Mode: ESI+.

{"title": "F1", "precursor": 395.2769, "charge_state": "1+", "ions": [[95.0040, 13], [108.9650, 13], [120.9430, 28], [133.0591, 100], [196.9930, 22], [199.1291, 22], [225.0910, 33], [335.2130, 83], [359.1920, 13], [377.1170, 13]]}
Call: Not annotated. Eluted at 13.6 min.

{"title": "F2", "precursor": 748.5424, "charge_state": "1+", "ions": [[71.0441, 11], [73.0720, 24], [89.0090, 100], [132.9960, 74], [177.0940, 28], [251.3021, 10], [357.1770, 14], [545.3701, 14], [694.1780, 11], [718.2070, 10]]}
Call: No annotation. Eluted at 13.6 min.

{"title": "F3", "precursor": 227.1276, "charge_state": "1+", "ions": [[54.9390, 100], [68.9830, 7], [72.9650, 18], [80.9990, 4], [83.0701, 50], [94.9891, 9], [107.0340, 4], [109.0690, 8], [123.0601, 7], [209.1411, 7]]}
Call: The ion is C12H19O4+. A better scan would help confirm this. Some main peaks are unassigned, so the spectrum may be mixed. Eluted at 13.7 min.

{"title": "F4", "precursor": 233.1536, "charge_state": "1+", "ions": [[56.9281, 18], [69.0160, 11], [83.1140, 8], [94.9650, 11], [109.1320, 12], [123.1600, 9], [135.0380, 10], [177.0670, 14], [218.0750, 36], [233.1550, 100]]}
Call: Unassigned. Eluted at 13.6 min.

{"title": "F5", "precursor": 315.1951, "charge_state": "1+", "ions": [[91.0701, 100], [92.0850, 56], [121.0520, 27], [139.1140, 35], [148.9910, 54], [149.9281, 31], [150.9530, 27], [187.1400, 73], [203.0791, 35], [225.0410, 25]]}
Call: The ion is C20H27O3+. A better scan would help confirm this. Some main peaks are unassigned, so the spectrum may be mixed. Eluted at 13.7 min.

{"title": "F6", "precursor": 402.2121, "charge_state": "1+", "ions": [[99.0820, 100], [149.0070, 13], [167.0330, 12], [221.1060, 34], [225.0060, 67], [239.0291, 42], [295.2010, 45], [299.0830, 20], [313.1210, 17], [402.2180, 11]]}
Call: Reads as siloxane background ion. A better scan would help confirm this. Eluted at 13.7 min.

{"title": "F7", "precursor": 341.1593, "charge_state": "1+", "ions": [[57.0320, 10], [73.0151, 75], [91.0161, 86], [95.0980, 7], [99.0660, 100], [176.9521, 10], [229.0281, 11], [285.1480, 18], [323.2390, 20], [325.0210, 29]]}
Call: Not annotated. Eluted at 13.7 min.

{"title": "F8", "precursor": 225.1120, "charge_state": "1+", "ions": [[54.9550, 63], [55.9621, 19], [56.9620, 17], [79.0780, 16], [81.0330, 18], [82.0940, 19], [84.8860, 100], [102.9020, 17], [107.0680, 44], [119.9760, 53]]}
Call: The ion is C12H17O4+. A better scan would help confirm this. Some main peaks are unassigned, so the spectrum may be mixed. Eluted at 13.7 min.

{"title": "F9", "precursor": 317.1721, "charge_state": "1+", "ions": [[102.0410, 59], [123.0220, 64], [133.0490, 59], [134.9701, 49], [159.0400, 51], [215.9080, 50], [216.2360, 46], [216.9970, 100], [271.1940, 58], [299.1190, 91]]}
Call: Best ion formula, uncertain: C17H26NaO4+. Eluted at 13.7 min.

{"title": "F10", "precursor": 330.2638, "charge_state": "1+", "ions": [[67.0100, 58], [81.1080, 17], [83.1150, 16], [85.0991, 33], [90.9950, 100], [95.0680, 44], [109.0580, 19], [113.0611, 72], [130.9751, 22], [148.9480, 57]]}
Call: Best ion formula, uncertain: C18H36NO4+. Some main peaks are unassigned, so the spectrum may be mixed. Eluted at 13.6 min.

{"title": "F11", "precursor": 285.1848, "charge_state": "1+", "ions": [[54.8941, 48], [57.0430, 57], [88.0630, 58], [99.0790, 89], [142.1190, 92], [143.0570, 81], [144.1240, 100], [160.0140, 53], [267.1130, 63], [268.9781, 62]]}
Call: Not annotated. Eluted at 13.6 min.

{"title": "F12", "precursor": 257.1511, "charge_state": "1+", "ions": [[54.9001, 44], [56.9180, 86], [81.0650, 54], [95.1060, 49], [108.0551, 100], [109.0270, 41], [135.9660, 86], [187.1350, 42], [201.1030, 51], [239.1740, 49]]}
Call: Not annotated. Eluted at 13.7 min.

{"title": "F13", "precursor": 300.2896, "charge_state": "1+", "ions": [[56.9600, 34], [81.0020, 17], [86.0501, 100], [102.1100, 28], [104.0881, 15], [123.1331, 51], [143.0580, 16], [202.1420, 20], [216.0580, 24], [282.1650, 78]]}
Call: Best ion formula, uncertain: C18H38NO2+. Some main peaks are unassigned, so the spectrum may be mixed. Eluted at 13.6 min.

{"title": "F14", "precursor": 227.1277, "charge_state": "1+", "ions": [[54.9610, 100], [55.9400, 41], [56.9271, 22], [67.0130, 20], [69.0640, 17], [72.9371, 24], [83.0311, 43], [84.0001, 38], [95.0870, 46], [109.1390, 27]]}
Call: The ion is C12H19O4+. A better scan would help confirm this. Some main peaks are unassigned, so the spectrum may be mixed. Eluted at 13.7 min.

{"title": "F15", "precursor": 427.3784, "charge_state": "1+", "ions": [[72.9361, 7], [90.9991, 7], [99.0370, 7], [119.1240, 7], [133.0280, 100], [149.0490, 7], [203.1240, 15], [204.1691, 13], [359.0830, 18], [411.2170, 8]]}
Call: C26H51O4+; most likely C26H50O4 as [M+H]+. No structure assigned. Eluted at 13.7 min.

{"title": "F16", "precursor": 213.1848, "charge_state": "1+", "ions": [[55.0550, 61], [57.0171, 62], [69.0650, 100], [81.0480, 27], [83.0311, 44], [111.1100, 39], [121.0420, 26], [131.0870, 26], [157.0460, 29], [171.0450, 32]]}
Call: Best ion formula, uncertain: C13H25O2+. Some main peaks are unassigned, so the spectrum may be mixed. Eluted at 13.7 min.

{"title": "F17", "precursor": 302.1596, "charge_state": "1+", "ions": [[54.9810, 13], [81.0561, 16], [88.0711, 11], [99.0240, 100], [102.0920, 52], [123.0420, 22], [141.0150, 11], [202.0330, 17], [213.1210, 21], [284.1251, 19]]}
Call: The ion is C14H24NO6+. A better scan would help confirm this. Eluted at 13.7 min.

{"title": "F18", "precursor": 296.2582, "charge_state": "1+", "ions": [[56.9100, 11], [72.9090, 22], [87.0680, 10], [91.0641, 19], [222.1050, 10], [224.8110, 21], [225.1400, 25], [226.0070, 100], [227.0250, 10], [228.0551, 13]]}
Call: Best ion formula, uncertain: C18H34NO2+. Some main peaks are unassigned, so the spectrum may be mixed. Eluted at 13.6 min.

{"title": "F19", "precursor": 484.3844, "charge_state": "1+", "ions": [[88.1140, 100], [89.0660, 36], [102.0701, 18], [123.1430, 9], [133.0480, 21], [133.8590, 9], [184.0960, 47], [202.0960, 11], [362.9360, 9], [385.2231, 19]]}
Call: The ion is C24H54NO8+. A better scan would help confirm this. Some main peaks are unassigned, so the spectrum may be mixed. Eluted at 13.6 min.

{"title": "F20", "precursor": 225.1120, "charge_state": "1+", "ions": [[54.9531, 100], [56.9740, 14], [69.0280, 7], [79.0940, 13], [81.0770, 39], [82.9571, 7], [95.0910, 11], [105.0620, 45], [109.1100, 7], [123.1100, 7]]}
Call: The ion is C12H17O4+. A better scan would help confirm this. Eluted at 13.7 min.

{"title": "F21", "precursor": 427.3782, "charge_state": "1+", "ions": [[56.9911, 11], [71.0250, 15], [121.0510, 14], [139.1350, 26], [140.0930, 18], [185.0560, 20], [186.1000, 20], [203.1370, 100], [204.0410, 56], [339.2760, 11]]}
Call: Best ion formula, uncertain: C26H51O4+. A better scan would help confirm this. Some main peaks are unassigned, so the spectrum may be mixed. Eluted at 13.7 min.

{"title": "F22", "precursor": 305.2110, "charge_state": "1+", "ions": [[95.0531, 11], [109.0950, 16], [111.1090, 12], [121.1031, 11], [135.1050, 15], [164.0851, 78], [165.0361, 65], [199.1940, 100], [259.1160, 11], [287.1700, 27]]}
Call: Best ion formula, uncertain: C19H29O3+. The call may need more than this one scan. Some main peaks are unassigned, so the spectrum may be mixed. Eluted at 13.7 min.

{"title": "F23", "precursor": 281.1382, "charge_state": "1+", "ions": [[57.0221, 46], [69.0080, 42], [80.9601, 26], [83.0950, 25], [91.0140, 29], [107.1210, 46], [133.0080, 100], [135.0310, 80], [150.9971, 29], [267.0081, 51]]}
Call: The ion is C15H21O5+. A better scan would help confirm this. Some main peaks are unassigned, so the spectrum may be mixed. Eluted at 13.7 min.

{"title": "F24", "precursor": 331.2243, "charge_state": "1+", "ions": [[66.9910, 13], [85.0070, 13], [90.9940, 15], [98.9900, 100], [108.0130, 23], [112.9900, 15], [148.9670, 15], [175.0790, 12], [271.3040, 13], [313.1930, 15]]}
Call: No confident match or formula. Eluted at 13.6 min.

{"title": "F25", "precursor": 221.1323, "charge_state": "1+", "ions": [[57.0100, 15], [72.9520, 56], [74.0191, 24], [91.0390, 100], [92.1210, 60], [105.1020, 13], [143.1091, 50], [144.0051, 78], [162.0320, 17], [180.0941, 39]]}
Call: Not annotated. Eluted at 13.7 min.

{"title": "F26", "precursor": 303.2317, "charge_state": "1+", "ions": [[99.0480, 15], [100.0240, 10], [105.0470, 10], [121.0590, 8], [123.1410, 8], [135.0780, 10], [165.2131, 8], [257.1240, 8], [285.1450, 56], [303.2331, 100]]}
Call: Unknown. Eluted at 13.6 min.

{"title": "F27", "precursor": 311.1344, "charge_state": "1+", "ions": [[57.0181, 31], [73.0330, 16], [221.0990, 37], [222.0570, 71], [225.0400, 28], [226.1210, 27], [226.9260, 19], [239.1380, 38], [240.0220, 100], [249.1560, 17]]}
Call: Reads as siloxane background ion. A better scan would help confirm this. Eluted at 13.7 min.

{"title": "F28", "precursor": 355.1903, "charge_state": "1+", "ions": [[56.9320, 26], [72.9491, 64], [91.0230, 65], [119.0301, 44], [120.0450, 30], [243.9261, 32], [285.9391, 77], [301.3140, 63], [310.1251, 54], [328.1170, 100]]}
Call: Reads as siloxane background ion. A better scan would help confirm this. Eluted at 13.7 min.

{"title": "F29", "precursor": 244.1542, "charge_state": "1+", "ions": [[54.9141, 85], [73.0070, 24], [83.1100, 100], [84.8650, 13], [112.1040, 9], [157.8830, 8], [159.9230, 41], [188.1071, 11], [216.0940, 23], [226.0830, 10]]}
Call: Best ion formula, uncertain: C12H22NO4+. Some main peaks are unassigned, so the spectrum may be mixed. Eluted at 13.6 min.

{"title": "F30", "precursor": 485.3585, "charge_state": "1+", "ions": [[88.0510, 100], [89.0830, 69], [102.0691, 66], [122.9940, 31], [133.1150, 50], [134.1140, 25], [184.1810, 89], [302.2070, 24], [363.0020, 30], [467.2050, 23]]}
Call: Tentative formulas, best first: C26H49N2O6+ 0.14. Eluted at 13.7 min.

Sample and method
Organism: Homo sapiens
Acquired on: Orbitrap Eclipse
Method: MS/MS in quadrupole linear ion trap
Material: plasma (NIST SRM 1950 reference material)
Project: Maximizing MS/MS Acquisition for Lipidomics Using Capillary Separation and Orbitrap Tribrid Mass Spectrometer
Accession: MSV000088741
